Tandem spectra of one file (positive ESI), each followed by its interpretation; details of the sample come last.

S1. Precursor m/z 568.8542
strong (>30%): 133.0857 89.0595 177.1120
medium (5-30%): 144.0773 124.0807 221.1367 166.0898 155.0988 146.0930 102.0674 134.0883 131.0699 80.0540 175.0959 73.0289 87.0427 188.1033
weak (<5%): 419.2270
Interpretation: Fragments with one fitting formula: 89.0595 C4H9O2+, 87.0427 C4H7O2+, 73.0289 C3H5O2+. Eluted at 4.0 min.

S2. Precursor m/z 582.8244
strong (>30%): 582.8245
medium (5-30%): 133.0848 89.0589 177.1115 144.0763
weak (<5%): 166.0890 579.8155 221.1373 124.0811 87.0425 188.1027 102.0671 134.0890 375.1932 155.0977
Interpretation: Fragments with one fitting formula: 89.0589 C4H9O2+, 87.0425 C4H7O2+. Eluted at 4.0 min.

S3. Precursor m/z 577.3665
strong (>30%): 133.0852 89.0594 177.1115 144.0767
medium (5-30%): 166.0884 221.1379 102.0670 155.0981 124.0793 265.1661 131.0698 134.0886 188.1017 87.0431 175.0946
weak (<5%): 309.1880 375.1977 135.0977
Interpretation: Fragments with one fitting formula: 89.0594 C4H9O2+, 87.0431 C4H7O2+. Eluted at 4.1 min.

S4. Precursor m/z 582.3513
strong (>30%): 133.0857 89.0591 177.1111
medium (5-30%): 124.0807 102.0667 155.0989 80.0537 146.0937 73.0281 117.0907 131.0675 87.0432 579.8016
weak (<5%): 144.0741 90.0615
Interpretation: Fragments with one fitting formula: 89.0591 C4H9O2+, 87.0432 C4H7O2+, 73.0281 C3H5O2+. Eluted at 4.1 min.

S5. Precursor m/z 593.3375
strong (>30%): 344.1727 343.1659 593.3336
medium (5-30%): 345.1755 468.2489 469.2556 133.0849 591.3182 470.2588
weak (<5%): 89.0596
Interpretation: Ion C33H45N4O6+, likely [M+H]+ of C33H44N4O6; structure open. Class: Tetrapyrroles and derivatives. Eluted at 4.1 min.
Peak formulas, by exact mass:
- 593.3336 C33H45N4O6+ (precursor)
- 469.2556 C28H37O6+
- 344.1727 C22H22N3O+
Possible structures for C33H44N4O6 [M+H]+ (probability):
- CCC1=C(C)C(=O)NC1CC1=NC(=Cc2[nH]c(CC3NC(=O)C(CC)C3C)c(C)c2CCC(=O)O)C(CCC(=O)O)=C1C (in silico) (0.12)
- CCC=C(C)C(Cc1[nH]c(C=C2N=C(CC3NC(=O)C(C)=C3CC)C(C)=C2CCC(=O)O)c(CCC(=O)O)c1C)NC=O (0.04)
- not listed (0.84)

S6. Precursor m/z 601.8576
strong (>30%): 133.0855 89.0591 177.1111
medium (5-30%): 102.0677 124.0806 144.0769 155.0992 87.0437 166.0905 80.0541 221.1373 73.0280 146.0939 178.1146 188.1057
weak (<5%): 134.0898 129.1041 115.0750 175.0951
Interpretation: Fragments with one fitting formula: 89.0591 C4H9O2+, 87.0437 C4H7O2+, 73.0280 C3H5O2+. Eluted at 4.1 min.

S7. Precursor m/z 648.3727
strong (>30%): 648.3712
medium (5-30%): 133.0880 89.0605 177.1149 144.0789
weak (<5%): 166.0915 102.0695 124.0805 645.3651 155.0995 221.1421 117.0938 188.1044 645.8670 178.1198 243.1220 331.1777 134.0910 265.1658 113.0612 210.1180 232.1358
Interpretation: Fragments with one fitting formula: 89.0605 C4H9O2+. Eluted at 4.2 min.

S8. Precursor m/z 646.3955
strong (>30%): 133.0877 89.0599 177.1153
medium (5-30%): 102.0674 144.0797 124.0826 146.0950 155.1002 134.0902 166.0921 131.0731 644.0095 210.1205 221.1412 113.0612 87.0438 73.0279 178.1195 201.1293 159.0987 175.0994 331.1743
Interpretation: Fragments with one fitting formula: 89.0599 C4H9O2+, 87.0438 C4H7O2+, 73.0279 C3H5O2+. Eluted at 4.2 min.

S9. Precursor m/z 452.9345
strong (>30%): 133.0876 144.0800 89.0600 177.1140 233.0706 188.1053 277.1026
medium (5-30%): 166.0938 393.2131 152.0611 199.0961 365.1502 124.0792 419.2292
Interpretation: Fragments with one fitting formula: 144.0800 C10H10N+, 89.0600 C4H9O2+. Eluted at 4.2 min.

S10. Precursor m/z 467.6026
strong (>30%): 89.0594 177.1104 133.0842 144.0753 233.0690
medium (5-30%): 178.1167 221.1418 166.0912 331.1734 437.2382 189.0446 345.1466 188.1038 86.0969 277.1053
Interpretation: Fragments with one fitting formula: 144.0753 C5H10N3O2+, 89.0594 C4H9O2+, 86.0969 C5H12N+. Eluted at 4.2 min.

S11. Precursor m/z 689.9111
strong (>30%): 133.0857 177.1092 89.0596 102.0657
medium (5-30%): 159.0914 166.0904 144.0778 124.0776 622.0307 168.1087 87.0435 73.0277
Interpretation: Fragments with one fitting formula: 89.0596 C4H9O2+, 87.0435 C4H7O2+, 73.0277 C3H5O2+. Eluted at 4.2 min.

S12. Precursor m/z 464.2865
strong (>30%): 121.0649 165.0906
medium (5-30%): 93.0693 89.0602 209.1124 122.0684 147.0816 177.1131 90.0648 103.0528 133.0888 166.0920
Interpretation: Tentatively OCCOCCOCCOCCOCCOCCOCCOCCOc1ccccc1 (C22H38O9, [M+NH4]+). Class: Phenol ethers. Eluted at 4.3 min.
Peak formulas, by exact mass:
- 165.0906 C10H13O2+
- 121.0649 C8H9O+
- 103.0528 C8H7+
- 93.0693 C7H9+
- 89.0602 C4H9O2+
Possible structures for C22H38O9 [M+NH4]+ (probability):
- OCCOCCOCCOCCOCCOCCOCCOCCOc1ccccc1 (0.66)
- not listed (0.34)

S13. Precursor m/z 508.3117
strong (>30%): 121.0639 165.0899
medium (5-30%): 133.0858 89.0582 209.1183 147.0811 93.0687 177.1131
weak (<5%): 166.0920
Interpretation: Likely OCCOCCOCCOCCOCCOCCOCCOCCOCCOc1ccccc1 (C24H42O10, [M+NH4]+). Class: Phenol ethers. Eluted at 4.4 min.
Peak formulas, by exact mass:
- 165.0899 C10H13O2+ (piece *CCOCCOc1ccccc1)
- 147.0811 C10H11O+
- 121.0639 C8H9O+ (piece *CCOc1ccccc1)
- 93.0687 C7H9+
- 89.0582 C4H9O2+ (piece *CCOCCO)
Possible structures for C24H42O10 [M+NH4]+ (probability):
- OCCOCCOCCOCCOCCOCCOCCOCCOCCOc1ccccc1 (0.75)
- not listed (0.25)

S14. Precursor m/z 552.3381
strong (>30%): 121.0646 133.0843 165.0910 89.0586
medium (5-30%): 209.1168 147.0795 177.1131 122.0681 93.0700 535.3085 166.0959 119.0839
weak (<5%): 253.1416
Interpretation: Likely OCCOCCOCCOCCOCCOCCOCCOCCOCCOCCOc1ccccc1 (C26H46O11, [M+NH4]+). Eluted at 4.4 min.
Peak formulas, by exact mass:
- 535.3085 C26H47O11+ loss of NH3
- 253.1416 C14H21O4+ (piece *CCOCCOCCOCCOc1ccccc1)
- 209.1168 C12H17O3+ (piece *CCOCCOCCOc1ccccc1)
- 165.0910 C10H13O2+ (piece *CCOCCOc1ccccc1)
- 147.0795 C10H11O+
- 121.0646 C8H9O+ (piece *CCOc1ccccc1)
- 119.0839 C9H11+
- 93.0700 C7H9+
- 89.0586 C4H9O2+ (piece *CCOCCO)
Possible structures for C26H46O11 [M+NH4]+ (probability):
- OCCOCCOCCOCCOCCOCCOCCOCCOCCOCCOc1ccccc1 (0.73)
- not listed (0.27)

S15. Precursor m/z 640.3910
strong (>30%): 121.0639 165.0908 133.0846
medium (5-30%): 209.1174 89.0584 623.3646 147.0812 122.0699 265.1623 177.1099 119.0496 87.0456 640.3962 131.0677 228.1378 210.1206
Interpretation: Likely OCCOCCOCCOCCOCCOCCOCCOCCOCCOCCOCCOCCOc1ccccc1 (C30H54O13, [M+NH4]+). Eluted at 4.6 min.
Peak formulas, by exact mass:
- 623.3646 C30H55O13+ loss of NH3
- 265.1623 C12H25O6+ (piece *CCOCCOCCOCCOCCOCCO)
- 228.1378 C15H18NO+
- 209.1174 C12H17O3+ (piece *CCOCCOCCOc1ccccc1)
- 177.1099 C8H17O4+ (piece *CCOCCOCCOCCO)
- 165.0908 C10H13O2+ (piece *CCOCCOc1ccccc1)
- 147.0812 C10H11O+
- 121.0639 C8H9O+ (piece *CCOc1ccccc1)
- 119.0496 C8H7O+
- 89.0584 C4H9O2+ (piece *CCOCCO)
Possible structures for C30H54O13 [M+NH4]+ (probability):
- OCCOCCOCCOCCOCCOCCOCCOCCOCCOCCOCCOCCOc1ccccc1 (0.73)
- not listed (0.27)

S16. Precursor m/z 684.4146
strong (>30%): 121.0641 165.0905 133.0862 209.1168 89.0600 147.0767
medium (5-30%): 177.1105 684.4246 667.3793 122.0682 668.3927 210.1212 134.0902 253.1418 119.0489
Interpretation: Tentatively OCCOCCOCCOCCOCCOCCOCCOCCOCCOCCOCCOCCOCCOc1ccccc1 (C32H58O14, [M+NH4]+). Eluted at 4.6 min.
Peak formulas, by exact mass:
- 253.1418 C14H21O4+
- 209.1168 C12H17O3+
- 177.1105 C8H17O4+
- 165.0905 C10H13O2+
- 121.0641 C8H9O+
- 119.0489 C8H7O+
- 89.0600 C4H9O2+
Possible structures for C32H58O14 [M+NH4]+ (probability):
- OCCOCCOCCOCCOCCOCCOCCOCCOCCOCCOCCOCCOCCOc1ccccc1 (0.57)
- not listed (0.43)

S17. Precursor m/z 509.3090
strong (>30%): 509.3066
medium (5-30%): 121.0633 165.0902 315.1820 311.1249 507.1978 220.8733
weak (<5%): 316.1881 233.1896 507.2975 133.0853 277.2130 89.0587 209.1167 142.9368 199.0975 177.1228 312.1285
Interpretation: Ion C26H46NaO8+, likely [M+Na]+ of C26H46O8; structure open. This ion alone may not settle the call. Eluted at 6.1 min.
Peak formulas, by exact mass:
- 509.3066 C26H46NaO8+ (precursor)
- 233.1896 C16H25O+
- 209.1167 C12H17O3+
- 199.0975 C10H15O4+
- 177.1228 C10H18NaO+
- 165.0902 C10H13O2+
- 89.0587 C4H9O2+

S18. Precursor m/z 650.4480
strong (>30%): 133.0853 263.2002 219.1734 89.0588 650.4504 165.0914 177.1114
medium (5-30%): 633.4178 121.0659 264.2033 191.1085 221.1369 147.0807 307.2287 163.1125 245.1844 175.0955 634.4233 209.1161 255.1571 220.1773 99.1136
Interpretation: [M+NH4]+ of C33H60O11; a weak lead is CCCCCCCCOc1ccc(COCCOCCOCCOCCOCCOCCOCCOCCOCCO)cc1 or something close to it. Eluted at 6.4 min.
Peak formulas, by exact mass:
- 650.4504 C33H64NO11+ (precursor)
- 633.4178 C33H61O11+ loss of NH3
- 263.2002 C17H27O2+
- 255.1571 C14H23O4+
- 221.1369 C10H21O5+
- 219.1734 C15H23O+
- 209.1161 C12H17O3+
- 177.1114 C8H17O4+
- 175.0955 C8H15O4+
- 165.0914 C10H13O2+
- 163.1125 C11H15O+
- 147.0807 C10H11O+
- 89.0588 C4H9O2+

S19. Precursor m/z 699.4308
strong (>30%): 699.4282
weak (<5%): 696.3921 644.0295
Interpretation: Composition C35H64NaO12+; not identified further. This ion alone may not settle the call. Eluted at 6.4 min.

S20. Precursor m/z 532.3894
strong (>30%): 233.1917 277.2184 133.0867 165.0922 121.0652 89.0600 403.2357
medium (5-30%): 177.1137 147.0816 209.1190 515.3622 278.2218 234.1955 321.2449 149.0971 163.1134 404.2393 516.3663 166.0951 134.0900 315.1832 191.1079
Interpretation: Precursor loses NH3 to 515.3622. Fragments with one fitting formula: 121.0652 C8H9O+, 89.0600 C4H9O2+. Eluted at 6.7 min.

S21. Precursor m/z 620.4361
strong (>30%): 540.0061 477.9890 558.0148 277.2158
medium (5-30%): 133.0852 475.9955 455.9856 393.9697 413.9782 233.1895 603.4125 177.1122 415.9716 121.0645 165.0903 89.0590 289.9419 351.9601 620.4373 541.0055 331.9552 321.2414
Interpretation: Composition C32H62NO10+; not identified further. A better scan would help confirm this. Much of the strong signal is not assigned to this ion. Eluted at 6.8 min.

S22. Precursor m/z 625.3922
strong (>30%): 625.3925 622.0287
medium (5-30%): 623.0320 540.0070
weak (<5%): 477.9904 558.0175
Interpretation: Composition C32H58NaO10+; not identified further. This ion alone may not settle the call. Much of the strong signal is not assigned to this ion. Eluted at 6.8 min.

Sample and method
Sample origin: Homo sapiens
Mass spectrometer: maXis
Preparation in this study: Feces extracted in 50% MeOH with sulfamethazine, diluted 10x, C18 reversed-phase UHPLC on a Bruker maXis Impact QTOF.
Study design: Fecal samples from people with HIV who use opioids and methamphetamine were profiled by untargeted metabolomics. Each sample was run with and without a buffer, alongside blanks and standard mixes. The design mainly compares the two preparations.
Method: C18 RP-UHPLC, Bruker maXis Impact
Clinical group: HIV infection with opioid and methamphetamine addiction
Material: feces
Treatment: no buffer
Extract: 50% methanol
Data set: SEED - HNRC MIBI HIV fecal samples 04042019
